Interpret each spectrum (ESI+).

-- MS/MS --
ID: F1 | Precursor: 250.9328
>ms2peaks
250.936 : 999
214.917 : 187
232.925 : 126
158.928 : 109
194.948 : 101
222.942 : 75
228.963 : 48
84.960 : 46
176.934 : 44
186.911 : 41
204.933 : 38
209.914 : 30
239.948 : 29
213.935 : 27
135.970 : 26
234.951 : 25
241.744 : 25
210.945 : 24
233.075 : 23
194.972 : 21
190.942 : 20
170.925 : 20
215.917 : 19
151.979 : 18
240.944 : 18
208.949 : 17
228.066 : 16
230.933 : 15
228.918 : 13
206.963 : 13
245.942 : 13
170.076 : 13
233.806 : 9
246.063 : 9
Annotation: Likely inorganic or metal-containing ion. A better scan would help confirm this. Estimated probability 0.70. Elutes at 10.0 min.

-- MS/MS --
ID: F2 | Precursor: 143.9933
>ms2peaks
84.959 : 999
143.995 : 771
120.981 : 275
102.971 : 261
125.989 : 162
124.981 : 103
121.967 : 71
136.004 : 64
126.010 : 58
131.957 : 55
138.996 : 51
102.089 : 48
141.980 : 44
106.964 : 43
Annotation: Likely inorganic or metal-containing ion. Estimated probability 0.80. Elutes at 10.0 min.

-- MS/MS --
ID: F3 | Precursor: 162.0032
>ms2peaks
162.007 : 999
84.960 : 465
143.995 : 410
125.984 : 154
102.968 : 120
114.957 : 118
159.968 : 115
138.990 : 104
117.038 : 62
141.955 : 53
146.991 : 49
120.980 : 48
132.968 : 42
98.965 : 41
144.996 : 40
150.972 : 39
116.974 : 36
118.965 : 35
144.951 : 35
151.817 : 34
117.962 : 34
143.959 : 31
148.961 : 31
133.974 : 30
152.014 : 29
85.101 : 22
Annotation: Likely inorganic or metal-containing ion. Estimated probability 0.80. Elutes at 10.0 min.

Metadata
Species: Homo sapiens
MS platform: maXis
This injection: method: C18 reverse phase, ESI positive, maXis; clinical group: healthy; material: facial skin swab; extract: ethanol-water 1:1
Project: Shiseido skin samples
Tags: skin, beauty products
Accession: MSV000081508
